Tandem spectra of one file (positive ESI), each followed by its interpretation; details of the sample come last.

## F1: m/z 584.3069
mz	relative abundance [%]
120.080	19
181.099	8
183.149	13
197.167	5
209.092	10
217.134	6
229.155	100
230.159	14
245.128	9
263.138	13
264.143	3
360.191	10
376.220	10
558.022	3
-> C30H42N5O7+; most likely C30H41N5O7 as [M+H]+. No structure assigned. Class: Polypeptides. Elutes at 351 s.
Fragment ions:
120.080 C8H10N+
183.149 C10H19N2O+
209.092 C10H13N2O3+
217.134 C13H17N2O+
229.155 C11H21N2O3+
245.128 C14H17N2O2+
263.138 C14H19N2O3+
360.191 C19H26N3O4+

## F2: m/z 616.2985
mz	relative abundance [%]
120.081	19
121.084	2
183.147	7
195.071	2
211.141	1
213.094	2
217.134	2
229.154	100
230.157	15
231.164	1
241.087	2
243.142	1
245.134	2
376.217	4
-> C30H42N5O9+; most likely C30H41N5O9 as [M+H]+. No structure assigned. Elutes at 352 s.
Fragment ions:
120.081 C8H10N+
229.154 C11H21N2O3+
376.217 C15H30N5O6+
Candidates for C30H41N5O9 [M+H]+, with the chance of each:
0.07 CCC(C)C(NC(=O)C1CCCN1C(=O)C(Cc1ccccc1)NC(=O)C(CCC(=O)O)NC(=O)C1CCC(=O)N1)C(=O)O (in silico)
0.04 CC(C)CC(NC(=O)C1CCCN1C(=O)C(Cc1ccccc1)NC(=O)C(CCC(=O)O)NC(=O)C1CCC(=O)N1)C(=O)O (in silico)
0.89 something else

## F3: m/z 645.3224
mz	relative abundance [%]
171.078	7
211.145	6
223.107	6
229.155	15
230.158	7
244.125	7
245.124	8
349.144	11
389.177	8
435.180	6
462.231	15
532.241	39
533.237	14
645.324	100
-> C29H46N6NaO9+; most likely C29H46N6O9 as [M+Na]+. No structure assigned. This scan alone may not settle the call. Elutes at 358 s.
Fragment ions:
171.078 C10H12NaO+
223.107 C11H15N2O3+
229.155 C14H22NaO+
244.125 C5H18N5O6+
245.124 C9H17N4O4+
462.231 C20H33N5NaO6+
645.324 C29H46N6NaO9+ (precursor)

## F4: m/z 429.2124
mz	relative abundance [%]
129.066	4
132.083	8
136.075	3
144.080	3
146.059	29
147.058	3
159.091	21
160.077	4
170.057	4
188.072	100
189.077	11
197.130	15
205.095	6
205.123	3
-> Ion formula C22H29N4O5+; adduct and structure open. This scan alone may not settle the call. Elutes at 359 s.

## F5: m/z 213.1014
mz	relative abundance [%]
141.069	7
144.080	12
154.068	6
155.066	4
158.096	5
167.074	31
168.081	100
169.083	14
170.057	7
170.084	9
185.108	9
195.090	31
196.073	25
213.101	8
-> By mass alone: 158.096 C11H12N+, 144.080 C10H10N+, 141.069 C11H9+. No formula scored well. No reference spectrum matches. Elutes at 360 s.

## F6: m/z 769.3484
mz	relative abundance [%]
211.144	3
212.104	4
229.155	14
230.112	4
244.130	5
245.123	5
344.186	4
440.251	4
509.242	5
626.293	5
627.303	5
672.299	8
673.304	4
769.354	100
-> Ion formula probably C39H50N6NaO9+. Another ion of the same compound would help confirm this. Elutes at 361 s.
Fragment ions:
211.144 C11H19N2O2+
212.104 C12H15NNaO+
229.155 C14H22NaO+
244.130 C13H19NNaO2+
673.304 C34H44N5NaO8+•
769.354 C39H50N6NaO9+ (precursor)

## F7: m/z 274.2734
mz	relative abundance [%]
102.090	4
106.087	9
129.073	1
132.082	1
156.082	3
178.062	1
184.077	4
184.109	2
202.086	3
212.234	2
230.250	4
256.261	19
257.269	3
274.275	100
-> Ion formula probably C16H36NO2+. This scan alone may not settle the call. Elutes at 368 s.

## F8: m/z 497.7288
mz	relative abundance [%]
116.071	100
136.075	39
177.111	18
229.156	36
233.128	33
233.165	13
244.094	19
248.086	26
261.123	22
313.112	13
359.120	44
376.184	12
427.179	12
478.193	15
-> By mass alone: 136.075 C8H10NO+. Possible markers: 136.075 (tyrosine immonium). No formula scored well. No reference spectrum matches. Elutes at 370 s.

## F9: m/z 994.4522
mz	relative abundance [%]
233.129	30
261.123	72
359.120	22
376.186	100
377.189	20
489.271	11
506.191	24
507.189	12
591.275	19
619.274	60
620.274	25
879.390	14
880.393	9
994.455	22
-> Ion formula probably C47H64N9O15+. Elutes at 372 s.
Fragment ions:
233.129 C13H17N2O2+
261.123 C14H17N2O3+
994.455 C47H64N9O15+ (precursor)

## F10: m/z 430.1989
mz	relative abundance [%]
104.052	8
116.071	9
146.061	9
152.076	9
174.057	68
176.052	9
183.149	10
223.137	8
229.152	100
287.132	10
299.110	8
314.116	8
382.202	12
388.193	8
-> Ion formula probably C19H32N3O6S+. This scan alone may not settle the call. Some main peaks are unassigned, so the spectrum may be mixed. Elutes at 375 s.

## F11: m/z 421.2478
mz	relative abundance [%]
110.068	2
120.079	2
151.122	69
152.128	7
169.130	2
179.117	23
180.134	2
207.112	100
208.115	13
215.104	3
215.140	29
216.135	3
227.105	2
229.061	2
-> Ion formula probably C26H33N2O3+. Elutes at 382 s.
Fragment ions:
151.122 C9H15N2+
179.117 C10H15N2O+
207.112 C11H15N2O2+

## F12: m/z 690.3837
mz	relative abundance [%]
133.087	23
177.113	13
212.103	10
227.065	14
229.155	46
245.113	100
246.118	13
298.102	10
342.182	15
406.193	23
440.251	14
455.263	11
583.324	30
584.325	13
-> No formula scored well. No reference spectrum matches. Elutes at 386 s.

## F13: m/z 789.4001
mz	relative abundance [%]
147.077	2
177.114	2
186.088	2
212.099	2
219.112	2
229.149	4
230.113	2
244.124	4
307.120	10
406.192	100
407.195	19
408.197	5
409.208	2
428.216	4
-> Ion formula probably C36H58N6NaO12+. Elutes at 388 s.
Fragment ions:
244.124 C5H18N5O6+

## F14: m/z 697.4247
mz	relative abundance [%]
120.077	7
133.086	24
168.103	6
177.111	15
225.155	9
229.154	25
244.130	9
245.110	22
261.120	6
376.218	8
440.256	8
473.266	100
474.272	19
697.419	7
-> C37H57N6O7+; most likely C37H56N6O7 as [M+H]+. No structure assigned. This scan alone may not settle the call. Elutes at 389 s.
Fragment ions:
225.155 C7H21N4O4+
229.154 C11H21N2O3+
245.110 C8H15N5O4+•
376.218 C15H30N5O6+
697.419 C37H57N6O7+ (precursor)

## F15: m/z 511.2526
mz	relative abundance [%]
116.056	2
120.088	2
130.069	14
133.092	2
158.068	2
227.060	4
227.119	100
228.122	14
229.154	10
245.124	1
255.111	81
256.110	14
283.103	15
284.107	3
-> C27H35N4O6+; most likely C27H34N4O6 as [M+H]+. No structure assigned. Elutes at 390 s.

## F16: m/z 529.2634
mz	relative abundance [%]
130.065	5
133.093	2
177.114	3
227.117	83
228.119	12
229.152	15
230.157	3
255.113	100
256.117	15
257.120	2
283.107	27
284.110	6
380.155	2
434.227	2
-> Ion formula probably C27H37N4O7+. Another ion of the same compound would help confirm this. Elutes at 390 s.
Fragment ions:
130.065 C9H8N+
227.117 C14H15N2O+
255.113 C15H15N2O2+
283.107 C16H15N2O3+

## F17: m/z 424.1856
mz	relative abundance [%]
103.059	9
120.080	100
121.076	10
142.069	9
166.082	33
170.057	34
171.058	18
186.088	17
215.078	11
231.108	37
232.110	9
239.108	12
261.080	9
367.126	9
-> C23H26N3O5+; most likely C23H25N3O5 as [M+H]+. No structure assigned. Elutes at 391 s.
Fragment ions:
120.080 C8H10N+
121.076 C7H9N2+
166.082 C4H12N3O4+
170.057 C8H10O4+•
215.078 C9H13NO5+•

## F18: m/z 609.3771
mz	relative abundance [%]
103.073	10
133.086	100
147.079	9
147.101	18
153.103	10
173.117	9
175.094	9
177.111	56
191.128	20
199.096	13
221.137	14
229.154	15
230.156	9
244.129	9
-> By mass alone: 173.117 C9H17O3+, 133.086 C6H13O3+. Possible markers: 133.086 (polyethylene glycol unit). No formula scored well. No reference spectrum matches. Elutes at 394 s.

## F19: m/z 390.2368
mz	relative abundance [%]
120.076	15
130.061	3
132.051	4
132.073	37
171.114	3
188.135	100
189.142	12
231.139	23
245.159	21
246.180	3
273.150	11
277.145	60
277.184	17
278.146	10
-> Ion formula probably C21H32N3O4+. This scan alone may not settle the call. Some main peaks are unassigned, so the spectrum may be mixed. Elutes at 395 s.

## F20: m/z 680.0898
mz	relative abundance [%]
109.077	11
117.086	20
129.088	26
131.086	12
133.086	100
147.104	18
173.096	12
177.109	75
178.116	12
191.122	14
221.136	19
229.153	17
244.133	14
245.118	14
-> By mass alone: 133.086 C6H13O3+, 131.086 C10H11+. Possible markers: 133.086 (polyethylene glycol unit). No formula scored well. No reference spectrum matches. Elutes at 395 s.

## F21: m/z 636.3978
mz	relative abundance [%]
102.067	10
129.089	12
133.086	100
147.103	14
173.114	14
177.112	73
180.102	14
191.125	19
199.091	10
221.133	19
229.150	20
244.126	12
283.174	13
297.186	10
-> By mass alone: 133.086 C6H13O3+. Possible markers: 133.086 (polyethylene glycol unit). No formula scored well. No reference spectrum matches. Elutes at 395 s.

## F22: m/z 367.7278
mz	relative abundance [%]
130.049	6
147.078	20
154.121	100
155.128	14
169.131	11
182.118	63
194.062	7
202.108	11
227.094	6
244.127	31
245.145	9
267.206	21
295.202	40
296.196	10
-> By mass alone: 155.128 C7H15N4+, 130.049 C5H8NO3+. No formula scored well. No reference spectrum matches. Elutes at 398 s.

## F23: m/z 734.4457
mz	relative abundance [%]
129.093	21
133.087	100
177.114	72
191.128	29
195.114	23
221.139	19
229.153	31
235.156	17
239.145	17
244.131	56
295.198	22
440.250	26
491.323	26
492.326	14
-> C36H60N7O9+; most likely C36H59N7O9 as [M+H]+. No structure assigned. This scan alone may not settle the call. Elutes at 400 s.
Fragment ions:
235.156 C14H21NO2+•
239.145 C6H19N6O4+
244.131 C11H14N7+
440.250 C20H34N5O6+
491.323 C26H43N4O5+

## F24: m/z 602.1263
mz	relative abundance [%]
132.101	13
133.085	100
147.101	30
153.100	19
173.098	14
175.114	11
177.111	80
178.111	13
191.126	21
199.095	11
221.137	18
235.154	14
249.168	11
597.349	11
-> By mass alone: 132.101 C6H14NO2+. No formula scored well. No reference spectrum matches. Elutes at 401 s.

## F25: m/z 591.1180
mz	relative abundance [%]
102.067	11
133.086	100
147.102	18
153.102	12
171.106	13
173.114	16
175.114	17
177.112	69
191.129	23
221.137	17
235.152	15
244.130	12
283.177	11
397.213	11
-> By mass alone: 153.102 C8H13N2O+, 147.102 C7H15O3+, 133.086 C6H13O3+. Possible markers: 133.086 (polyethylene glycol unit). No formula scored well. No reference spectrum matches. Elutes at 402 s.

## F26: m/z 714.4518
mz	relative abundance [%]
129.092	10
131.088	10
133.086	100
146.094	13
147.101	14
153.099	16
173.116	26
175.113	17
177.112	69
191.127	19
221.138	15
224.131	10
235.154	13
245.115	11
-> By mass alone: 147.101 C7H15O3+, 133.086 C6H13O3+. Possible markers: 133.086 (polyethylene glycol unit). No formula scored well. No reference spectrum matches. Elutes at 402 s.

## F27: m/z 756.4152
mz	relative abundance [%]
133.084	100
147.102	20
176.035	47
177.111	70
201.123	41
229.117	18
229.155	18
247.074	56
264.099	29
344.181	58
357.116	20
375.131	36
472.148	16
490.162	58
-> By mass alone: 147.102 C7H15O3+. No formula scored well. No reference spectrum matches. Elutes at 403 s.

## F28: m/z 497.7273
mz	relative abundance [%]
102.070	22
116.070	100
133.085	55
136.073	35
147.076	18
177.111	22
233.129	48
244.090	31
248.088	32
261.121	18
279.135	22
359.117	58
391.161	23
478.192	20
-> By mass alone: 147.076 C5H11N2O3+, 116.070 C5H10NO2+. No formula scored well. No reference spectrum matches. Elutes at 403 s.

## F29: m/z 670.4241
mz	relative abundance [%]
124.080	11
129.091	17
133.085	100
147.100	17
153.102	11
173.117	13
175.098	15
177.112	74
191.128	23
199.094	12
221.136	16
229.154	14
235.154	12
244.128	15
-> By mass alone: 129.091 C7H13O2+. No formula scored well. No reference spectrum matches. Elutes at 403 s.

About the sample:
Sample origin: Staphylococcus aureus
Acquired on: maXis
Run details: medium: BHI with XAD16; material: culture XAD16 extract; setting: anaerobic; method: C18 reversed phase, maXis Q-TOF, ESI positive; extract: methanol-water (4:1); treatment: monoculture; strain: JE2
Title: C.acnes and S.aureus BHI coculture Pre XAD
